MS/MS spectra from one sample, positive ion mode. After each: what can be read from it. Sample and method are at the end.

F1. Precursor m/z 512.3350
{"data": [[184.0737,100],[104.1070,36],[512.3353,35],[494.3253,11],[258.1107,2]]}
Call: Tentatively the lipid LPC 16:0;O (C24H50NO8P, [M+H]+). Elutes at 3.6 min.
Annotated peaks: 104.1070 C5H14NO+ | 184.0737 C5H15NO4P+ | 494.3253 C24H49NO7P+ | 512.3353 precursor

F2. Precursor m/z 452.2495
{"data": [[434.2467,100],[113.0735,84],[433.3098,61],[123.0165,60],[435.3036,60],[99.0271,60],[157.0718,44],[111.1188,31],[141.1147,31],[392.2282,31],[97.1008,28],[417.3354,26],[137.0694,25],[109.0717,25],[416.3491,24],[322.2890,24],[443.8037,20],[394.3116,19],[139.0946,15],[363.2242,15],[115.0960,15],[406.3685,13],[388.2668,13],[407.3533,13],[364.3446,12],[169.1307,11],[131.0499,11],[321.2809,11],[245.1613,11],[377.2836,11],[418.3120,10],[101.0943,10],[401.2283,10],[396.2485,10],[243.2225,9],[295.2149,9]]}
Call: Precursor loses C2H4O2 to 392.2282. Fragments with one fitting formula: 97.1008 C7H13+. No confident formula. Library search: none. Elutes at 3.7 min.

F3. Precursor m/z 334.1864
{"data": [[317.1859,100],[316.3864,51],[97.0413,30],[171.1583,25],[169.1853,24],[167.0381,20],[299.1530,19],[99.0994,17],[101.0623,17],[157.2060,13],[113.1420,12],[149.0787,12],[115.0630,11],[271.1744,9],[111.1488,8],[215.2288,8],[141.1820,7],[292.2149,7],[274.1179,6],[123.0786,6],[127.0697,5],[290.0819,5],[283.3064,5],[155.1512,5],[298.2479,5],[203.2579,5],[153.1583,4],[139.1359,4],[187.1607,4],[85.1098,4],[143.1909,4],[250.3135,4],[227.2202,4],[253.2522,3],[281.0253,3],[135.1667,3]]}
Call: Tentative composition C15H28NO7+. This scan alone may not settle the call. Some main peaks are unassigned, so the spectrum may be mixed. Elutes at 3.7 min.

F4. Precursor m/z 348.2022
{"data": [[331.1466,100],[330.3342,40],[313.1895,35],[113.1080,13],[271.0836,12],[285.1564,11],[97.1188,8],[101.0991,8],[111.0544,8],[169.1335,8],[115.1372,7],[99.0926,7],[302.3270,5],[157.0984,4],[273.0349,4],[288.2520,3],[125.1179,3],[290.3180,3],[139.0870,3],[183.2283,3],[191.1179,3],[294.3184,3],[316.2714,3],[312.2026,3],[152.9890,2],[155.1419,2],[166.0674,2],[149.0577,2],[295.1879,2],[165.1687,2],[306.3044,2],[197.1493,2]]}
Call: Tentative composition C16H30NO7+. This scan alone may not settle the call. Some main peaks are unassigned, so the spectrum may be mixed. Elutes at 3.8 min.

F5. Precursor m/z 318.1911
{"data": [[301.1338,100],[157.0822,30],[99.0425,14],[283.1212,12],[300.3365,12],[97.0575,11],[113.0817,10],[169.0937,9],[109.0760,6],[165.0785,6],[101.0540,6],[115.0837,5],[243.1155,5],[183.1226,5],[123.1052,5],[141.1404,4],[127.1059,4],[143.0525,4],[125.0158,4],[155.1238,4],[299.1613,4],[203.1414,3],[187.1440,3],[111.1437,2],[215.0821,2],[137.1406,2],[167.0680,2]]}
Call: Ion formula C15H28NO6+; adduct and structure open. This scan alone may not settle the call. Some main peaks are unassigned, so the spectrum may be mixed. Elutes at 3.9 min.

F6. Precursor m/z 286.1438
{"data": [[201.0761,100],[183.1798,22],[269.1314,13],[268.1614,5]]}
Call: Tentative composition C17H20NO3+. This scan alone may not settle the call. Some main peaks are unassigned, so the spectrum may be mixed. Elutes at 3.9 min.

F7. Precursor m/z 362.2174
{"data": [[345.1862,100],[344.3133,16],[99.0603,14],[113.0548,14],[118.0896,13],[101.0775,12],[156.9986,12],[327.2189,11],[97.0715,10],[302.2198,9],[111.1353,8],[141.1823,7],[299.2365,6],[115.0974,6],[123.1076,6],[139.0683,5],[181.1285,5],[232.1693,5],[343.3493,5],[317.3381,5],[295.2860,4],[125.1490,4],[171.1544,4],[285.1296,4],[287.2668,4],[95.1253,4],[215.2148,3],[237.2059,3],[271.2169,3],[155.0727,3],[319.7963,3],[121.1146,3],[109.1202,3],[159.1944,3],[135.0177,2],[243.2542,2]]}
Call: Ion formula C17H32NO7+; adduct and structure open. This scan alone may not settle the call. Elutes at 4.0 min.

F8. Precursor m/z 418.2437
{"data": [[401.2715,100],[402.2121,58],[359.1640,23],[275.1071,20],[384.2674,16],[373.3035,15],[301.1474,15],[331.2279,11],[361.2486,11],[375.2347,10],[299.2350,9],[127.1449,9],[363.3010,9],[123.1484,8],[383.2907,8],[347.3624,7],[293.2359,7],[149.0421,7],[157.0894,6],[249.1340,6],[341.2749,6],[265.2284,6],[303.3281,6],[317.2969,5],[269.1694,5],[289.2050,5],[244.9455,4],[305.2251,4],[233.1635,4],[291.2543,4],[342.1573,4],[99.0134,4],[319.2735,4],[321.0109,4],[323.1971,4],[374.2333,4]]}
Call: Ion formula C20H36NO8+; adduct and structure open. This scan alone may not settle the call. Some main peaks are unassigned, so the spectrum may be mixed. Elutes at 4.0 min.

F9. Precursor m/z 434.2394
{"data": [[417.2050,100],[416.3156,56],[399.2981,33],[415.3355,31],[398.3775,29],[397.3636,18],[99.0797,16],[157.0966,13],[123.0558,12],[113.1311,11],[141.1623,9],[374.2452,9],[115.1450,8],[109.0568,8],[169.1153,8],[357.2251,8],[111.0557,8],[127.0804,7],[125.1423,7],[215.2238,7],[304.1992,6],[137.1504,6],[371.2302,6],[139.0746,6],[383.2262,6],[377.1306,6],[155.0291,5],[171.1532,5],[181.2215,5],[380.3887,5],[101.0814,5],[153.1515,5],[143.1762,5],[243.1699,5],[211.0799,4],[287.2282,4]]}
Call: Tentative composition C20H36NO9+. This scan alone may not settle the call. Some main peaks are unassigned, so the spectrum may be mixed. Elutes at 4.0 min.

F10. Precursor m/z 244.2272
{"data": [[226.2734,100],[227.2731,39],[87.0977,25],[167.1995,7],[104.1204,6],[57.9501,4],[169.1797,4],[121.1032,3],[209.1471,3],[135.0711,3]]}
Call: Ion formula C14H30NO2+; adduct and structure open. This scan alone may not settle the call. Some main peaks are unassigned, so the spectrum may be mixed. Elutes at 4.1 min.

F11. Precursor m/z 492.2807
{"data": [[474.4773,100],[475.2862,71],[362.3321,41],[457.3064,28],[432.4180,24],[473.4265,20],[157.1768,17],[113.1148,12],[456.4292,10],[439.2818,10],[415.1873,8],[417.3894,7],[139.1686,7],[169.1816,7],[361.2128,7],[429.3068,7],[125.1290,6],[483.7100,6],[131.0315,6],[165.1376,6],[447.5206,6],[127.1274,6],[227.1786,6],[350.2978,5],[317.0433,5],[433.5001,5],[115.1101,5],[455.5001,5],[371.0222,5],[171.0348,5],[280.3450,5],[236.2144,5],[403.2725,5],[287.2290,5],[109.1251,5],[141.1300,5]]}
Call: Tentative composition C23H42NO10+. This scan alone may not settle the call. Some main peaks are unassigned, so the spectrum may be mixed. Elutes at 4.1 min.

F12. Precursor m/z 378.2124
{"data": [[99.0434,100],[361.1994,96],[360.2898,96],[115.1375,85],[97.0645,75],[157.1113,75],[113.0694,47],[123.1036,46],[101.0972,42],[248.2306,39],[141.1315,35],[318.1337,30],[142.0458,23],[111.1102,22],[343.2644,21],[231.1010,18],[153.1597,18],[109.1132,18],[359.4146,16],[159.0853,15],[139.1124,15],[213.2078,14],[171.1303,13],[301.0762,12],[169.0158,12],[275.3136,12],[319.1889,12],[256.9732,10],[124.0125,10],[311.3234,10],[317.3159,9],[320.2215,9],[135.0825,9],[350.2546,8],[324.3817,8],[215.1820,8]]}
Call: Tentative composition C17H32NO8+. This scan alone may not settle the call. Some main peaks are unassigned, so the spectrum may be mixed. Elutes at 4.2 min.

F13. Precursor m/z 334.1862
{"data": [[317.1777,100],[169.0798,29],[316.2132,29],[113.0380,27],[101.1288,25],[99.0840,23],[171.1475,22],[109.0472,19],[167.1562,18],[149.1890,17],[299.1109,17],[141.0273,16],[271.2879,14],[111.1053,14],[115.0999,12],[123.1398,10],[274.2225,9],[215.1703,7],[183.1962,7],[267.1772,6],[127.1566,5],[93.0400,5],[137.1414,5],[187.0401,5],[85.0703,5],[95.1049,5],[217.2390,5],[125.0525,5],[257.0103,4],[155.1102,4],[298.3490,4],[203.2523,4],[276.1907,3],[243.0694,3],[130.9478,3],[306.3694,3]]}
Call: Ion formula C15H28NO7+; adduct and structure open. This scan alone may not settle the call. Some main peaks are unassigned, so the spectrum may be mixed. Elutes at 4.2 min.

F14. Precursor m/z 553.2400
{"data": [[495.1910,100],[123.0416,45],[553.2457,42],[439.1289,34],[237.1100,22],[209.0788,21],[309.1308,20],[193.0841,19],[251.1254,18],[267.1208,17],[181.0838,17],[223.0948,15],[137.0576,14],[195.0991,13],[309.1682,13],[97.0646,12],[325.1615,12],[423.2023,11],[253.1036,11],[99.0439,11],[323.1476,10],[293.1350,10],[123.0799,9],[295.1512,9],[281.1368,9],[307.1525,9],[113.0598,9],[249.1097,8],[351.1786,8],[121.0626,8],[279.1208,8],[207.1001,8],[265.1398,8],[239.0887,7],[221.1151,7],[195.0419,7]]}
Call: Fragments with one fitting formula: 113.0598 C6H9O2+, 99.0439 C5H7O2+, 97.0646 C6H9O+. No confident formula. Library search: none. Elutes at 4.3 min.

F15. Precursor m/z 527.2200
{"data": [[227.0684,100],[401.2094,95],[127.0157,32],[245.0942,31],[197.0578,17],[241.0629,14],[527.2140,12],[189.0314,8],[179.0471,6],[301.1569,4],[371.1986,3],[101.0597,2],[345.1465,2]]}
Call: Ranked ion formulas (unconfirmed): C29H36O7P+, score 0.20. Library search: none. Elutes at 4.3 min.

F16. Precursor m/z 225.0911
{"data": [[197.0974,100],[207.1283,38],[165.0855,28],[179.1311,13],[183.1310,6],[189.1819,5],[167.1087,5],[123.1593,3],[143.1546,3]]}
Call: Tentative composition C15H13O2+. This scan alone may not settle the call. Elutes at 4.4 min.

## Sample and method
Organism or sample type: Homo sapiens
Mass spectrometer: LTQ Velos ETD
Material: blood plasma
Clinical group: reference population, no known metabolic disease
Method: LC-MS/MS lipidomics positive mode
Study: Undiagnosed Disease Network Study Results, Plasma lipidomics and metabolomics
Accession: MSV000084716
